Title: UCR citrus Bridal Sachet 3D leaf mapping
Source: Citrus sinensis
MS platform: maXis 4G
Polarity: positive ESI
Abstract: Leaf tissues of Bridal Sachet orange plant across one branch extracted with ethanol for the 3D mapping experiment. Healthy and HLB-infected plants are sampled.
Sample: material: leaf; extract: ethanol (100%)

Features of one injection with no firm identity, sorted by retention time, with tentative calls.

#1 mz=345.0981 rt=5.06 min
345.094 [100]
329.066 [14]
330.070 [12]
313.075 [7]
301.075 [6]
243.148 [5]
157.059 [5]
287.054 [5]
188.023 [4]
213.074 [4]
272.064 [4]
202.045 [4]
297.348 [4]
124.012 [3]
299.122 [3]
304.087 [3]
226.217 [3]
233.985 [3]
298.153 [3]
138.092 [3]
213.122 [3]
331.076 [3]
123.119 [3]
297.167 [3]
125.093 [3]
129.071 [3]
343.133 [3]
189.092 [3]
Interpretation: Best ion formula, uncertain: C18H17O7+.

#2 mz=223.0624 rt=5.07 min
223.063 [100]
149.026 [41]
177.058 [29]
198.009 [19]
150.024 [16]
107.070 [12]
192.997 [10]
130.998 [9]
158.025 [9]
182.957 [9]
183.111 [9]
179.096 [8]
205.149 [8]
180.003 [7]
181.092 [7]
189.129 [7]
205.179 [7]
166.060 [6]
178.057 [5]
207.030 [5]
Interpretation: Probably not a sample metabolite as such: calcium adduct ion, CaC10H15O3+. A better scan would help confirm this. (p = 0.78)

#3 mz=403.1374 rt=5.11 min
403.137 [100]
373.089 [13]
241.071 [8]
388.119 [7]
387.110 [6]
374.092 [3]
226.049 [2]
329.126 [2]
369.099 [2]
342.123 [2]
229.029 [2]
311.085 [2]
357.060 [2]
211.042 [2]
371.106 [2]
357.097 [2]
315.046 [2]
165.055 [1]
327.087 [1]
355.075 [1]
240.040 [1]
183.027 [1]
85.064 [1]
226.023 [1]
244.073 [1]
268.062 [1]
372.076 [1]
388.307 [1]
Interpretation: C21H23O8+; most likely C21H22O8 as [M+H]+. No structure assigned.

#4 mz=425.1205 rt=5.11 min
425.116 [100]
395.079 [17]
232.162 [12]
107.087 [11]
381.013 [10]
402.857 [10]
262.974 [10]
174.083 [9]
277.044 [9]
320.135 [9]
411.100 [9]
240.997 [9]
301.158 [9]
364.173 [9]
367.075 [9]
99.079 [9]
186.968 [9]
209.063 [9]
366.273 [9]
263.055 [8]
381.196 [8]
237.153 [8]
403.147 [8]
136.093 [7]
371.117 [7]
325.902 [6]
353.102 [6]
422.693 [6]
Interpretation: Best ion formula, uncertain: C21H22NaO8+.

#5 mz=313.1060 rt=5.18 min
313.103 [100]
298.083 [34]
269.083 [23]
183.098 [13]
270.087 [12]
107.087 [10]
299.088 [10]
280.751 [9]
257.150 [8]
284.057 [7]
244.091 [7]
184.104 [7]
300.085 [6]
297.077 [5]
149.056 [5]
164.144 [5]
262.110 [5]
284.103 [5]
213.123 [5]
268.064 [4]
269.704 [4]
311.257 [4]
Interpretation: C18H17O5+; most likely C18H16O5 as [M+H]+. No structure assigned.

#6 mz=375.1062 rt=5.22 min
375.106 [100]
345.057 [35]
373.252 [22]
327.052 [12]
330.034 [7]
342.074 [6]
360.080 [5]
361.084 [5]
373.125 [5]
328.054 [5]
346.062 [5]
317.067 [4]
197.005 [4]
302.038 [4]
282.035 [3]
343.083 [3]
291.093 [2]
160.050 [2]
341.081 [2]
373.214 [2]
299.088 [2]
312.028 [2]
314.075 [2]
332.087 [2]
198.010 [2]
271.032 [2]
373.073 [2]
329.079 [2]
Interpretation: C19H19O8+; most likely C19H18O8 as [M+H]+. No structure assigned.

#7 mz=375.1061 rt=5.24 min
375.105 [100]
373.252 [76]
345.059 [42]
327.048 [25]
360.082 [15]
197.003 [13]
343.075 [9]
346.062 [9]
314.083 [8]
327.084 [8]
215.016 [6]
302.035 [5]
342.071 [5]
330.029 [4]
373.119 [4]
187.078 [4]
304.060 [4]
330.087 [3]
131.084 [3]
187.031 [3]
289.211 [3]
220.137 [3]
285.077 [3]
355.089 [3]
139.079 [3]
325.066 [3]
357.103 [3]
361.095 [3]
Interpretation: The ion is C19H19O8+. A better scan would help confirm this.

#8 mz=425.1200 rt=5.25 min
425.119 [100] precursor
395.072 [28] C19H16NaO8+ loss of C2H6
396.075 [6]
410.094 [6]
411.102 [1] C20H20NaO8+ loss of CH2
401.077 [1]
397.078 [1]
259.205 [1]
414.083 [1]
256.110 [1]
387.045 [1]
410.010 [1]
403.066 [1]
419.111 [1]
378.923 [1]
135.073 [1]
245.224 [1]
409.086 [1]
307.047 [1]
413.112 [1]
Interpretation: C21H22NaO8+; most likely C21H22O8 as [M+Na]+. No structure assigned. A better scan would help confirm this. (p = 0.80)

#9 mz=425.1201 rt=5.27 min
425.120 [100] precursor
395.076 [28] C19H16NaO8+ loss of C2H6
410.096 [9]
396.074 [7]
417.100 [2]
411.103 [2] C20H20NaO8+ loss of CH2
397.093 [2]
351.206 [2]
393.083 [2]
133.086 [1] C6H13O3+
404.087 [1]
398.085 [1]
195.140 [1]
379.049 [1]
403.137 [1]
408.270 [1]
323.048 [1]
405.236 [1]
413.075 [1]
423.276 [1]
366.103 [1]
278.178 [1]
195.015 [1]
410.417 [1]
343.209 [1]
Interpretation: C21H22NaO8+; most likely C21H22O8 as [M+Na]+. No structure assigned. A better scan would help confirm this. (p = 0.80)

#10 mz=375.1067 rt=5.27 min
375.106 [100] precursor
345.059 [37] C17H13O8+ loss of C2H6
373.256 [33]
327.050 [18] C17H11O7+ loss of C2H8O
360.084 [7]
342.068 [6]
197.010 [5]
346.064 [4]
302.043 [4]
330.039 [4]
169.014 [2] C7H5O5+
361.090 [2]
328.056 [2]
314.076 [2]
151.038 [2] C8H7O3+
373.123 [2]
332.049 [1]
317.064 [1]
341.053 [1]
230.063 [1]
147.056 [1]
199.079 [1]
229.080 [1]
360.045 [1]
218.052 [1]
299.025 [1]
345.007 [1]
347.050 [1]
Interpretation: C19H19O8+; most likely C19H18O8 as [M+H]+. No structure assigned. (p = 0.98).
Possible structures for C19H18O8 [M+H]+ (probability): COc1ccc(O)cc1-c1cc(=O)c2c(O)c(OC)c(OC)c(OC)c2o1 0.11; Gardenin D, COc1ccc(-c2cc(=O)c3c(O)c(OC)c(OC)c(OC)c3o2)cc1O 0.09; 8-Methoxycirsilineol, COc1cc(-c2cc(=O)c3c(O)c(OC)c(OC)c(OC)c3o2)ccc1O 0.06; none of these 0.74

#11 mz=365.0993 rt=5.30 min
365.099 [100] precursor
335.054 [14] C17H12NaO6+ loss of C2H6
350.076 [6]
117.088 [4]
358.161 [3]
233.177 [3]
101.061 [3]
243.102 [2] C15H15O3+
139.112 [2]
323.132 [2]
335.137 [2]
351.265 [1]
305.054 [1]
349.209 [1]
109.097 [1]
123.119 [1]
336.060 [1]
257.186 [1]
263.201 [1]
300.982 [1]
349.086 [1]
271.015 [1]
279.099 [1] C16H16NaO3+ loss of C3H2O3
326.118 [1]
358.665 [1]
153.034 [1]
159.031 [1]
173.134 [1]
Interpretation: Best ion formula, uncertain: C19H18NaO6+. (p = 0.86).
Possible structures for C19H18O6 [M+Na]+ (probability): 6-Demethoxytangeretin, COc1ccc(-c2cc(=O)c3c(OC)cc(OC)c(OC)c3o2)cc1 0.06; COc1ccc(-c2coc3c(OC)c(OC)cc(OC)c3c2=O)cc1 0.05; Scutellarein tetramethyl ether, COc1ccc(-c2cc(=O)c3c(OC)c(OC)c(OC)cc3o2)cc1 0.04; COc1ccc(-c2oc3cc(C)cc(O)c3c(=O)c2OC)cc1OC 0.03; none of these 0.82

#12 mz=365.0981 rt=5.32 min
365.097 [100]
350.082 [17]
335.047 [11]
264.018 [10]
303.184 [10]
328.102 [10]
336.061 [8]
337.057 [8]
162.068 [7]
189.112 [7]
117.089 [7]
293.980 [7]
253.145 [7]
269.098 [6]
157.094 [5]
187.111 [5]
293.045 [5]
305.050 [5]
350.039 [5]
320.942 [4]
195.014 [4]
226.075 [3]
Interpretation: The ion is C19H18NaO6+. A better scan would help confirm this.

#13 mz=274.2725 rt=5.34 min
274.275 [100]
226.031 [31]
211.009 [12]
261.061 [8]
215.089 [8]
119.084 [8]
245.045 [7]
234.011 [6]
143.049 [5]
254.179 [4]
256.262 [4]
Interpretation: Best ion formula, uncertain: C16H36NO2+. A better scan would help confirm this.

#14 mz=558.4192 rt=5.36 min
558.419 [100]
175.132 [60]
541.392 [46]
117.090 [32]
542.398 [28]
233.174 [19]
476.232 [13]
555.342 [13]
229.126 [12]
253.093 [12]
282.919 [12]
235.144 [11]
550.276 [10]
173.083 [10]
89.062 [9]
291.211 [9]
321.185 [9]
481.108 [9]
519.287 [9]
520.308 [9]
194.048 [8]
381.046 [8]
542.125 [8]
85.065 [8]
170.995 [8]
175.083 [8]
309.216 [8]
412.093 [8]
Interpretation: The ion is C27H60NO10+. This ion alone may not settle the call.

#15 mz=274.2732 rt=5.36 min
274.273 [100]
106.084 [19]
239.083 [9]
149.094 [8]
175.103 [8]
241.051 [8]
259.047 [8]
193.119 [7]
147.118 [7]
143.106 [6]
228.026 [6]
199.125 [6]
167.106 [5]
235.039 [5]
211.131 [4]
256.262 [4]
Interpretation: Best ion formula, uncertain: C16H36NO2+.

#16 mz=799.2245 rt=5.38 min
407.236 [100]
411.103 [83]
408.244 [43]
412.106 [18]
382.052 [13]
797.419 [10]
295.120 [10]
132.091 [8]
233.082 [8] C13H13O4+
188.161 [8]
406.228 [8]
242.090 [7]
397.107 [7]
269.108 [7]
643.198 [7]
369.193 [7] C19H29O7+
468.057 [7]
214.122 [6]
253.111 [6]
413.105 [6]
221.016 [6]
763.086 [6]
195.086 [6] C7H15O6+
485.319 [6]
581.176 [6]
281.028 [6]
342.185 [6]
372.239 [6]
Interpretation: The ion is C40H40NaO16+. A better scan would help confirm this. (p = 0.96)

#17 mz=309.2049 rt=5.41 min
291.195 [100] C18H27O3+ loss of H2O
113.059 [58] C6H9O2+
292.200 [31]
273.188 [22]
135.080 [18] C9H11O+
85.063 [13]
217.157 [10] C15H21O+ loss of C3H8O3
109.067 [10]
161.099 [10]
95.049 [7] C6H7O+
170.117 [7]
277.872 [7]
107.085 [6] C8H11+
163.113 [6]
199.153 [6]
81.034 [5] C5H5O+
307.171 [5]
95.086 [5] C7H11+
199.128 [5]
133.065 [5] C9H9O+
135.106 [5]
227.955 [5]
250.186 [5]
219.150 [5]
237.105 [5]
291.233 [5]
93.070 [4] C7H9+
176.954 [4]
Interpretation: Best ion formula, uncertain: C18H29O4+. (p = 0.82)

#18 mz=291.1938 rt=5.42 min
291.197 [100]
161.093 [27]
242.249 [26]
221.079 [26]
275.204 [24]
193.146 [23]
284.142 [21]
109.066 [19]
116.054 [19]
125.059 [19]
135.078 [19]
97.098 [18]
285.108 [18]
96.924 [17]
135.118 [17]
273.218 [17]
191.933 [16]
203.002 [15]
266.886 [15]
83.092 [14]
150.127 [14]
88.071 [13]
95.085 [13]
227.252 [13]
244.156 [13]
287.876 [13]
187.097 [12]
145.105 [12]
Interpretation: Best ion formula, uncertain: C18H27O3+. A better scan would help confirm this.

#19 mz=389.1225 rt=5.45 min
389.124 [100] precursor
331.080 [31] C17H15O7+ loss of C3H6O
356.091 [19]
313.074 [15]
374.096 [12]
288.061 [5]
368.192 [5]
359.085 [5]
262.995 [5]
285.076 [5] C16H13O5+
298.069 [5]
301.029 [5]
300.064 [5]
145.023 [4]
165.055 [4] C9H9O3+
109.063 [4]
375.154 [4]
127.070 [4]
274.036 [4]
203.034 [4] C11H7O4+
291.153 [4]
382.752 [4]
153.018 [4] C7H5O4+
357.086 [4]
83.084 [3] C6H11+
159.105 [3]
174.916 [3]
275.052 [3] C14H11O6+
Interpretation: Likely Artemetin, COc1ccc(-c2oc3cc(OC)c(OC)c(O)c3c(=O)c2OC)cc1OC or a close isomer (C20H20O8, [M+H]+). (p = 0.78).
Possible structures for C20H20O8 [M+H]+ (probability): Artemetin, COc1ccc(-c2oc3cc(OC)c(OC)c(O)c3c(=O)c2OC)cc1OC 0.35; COc1cccc(-c2oc3c(OC)c(OC)c(OC)c(OC)c3c(=O)c2O)c1 0.05; 7-Hydroxy-3,5,6,3',4'-pentamethoxyflavone, COc1ccc(-c2oc3cc(O)c(OC)c(OC)c3c(=O)c2OC)cc1OC 0.05; none of these 0.55
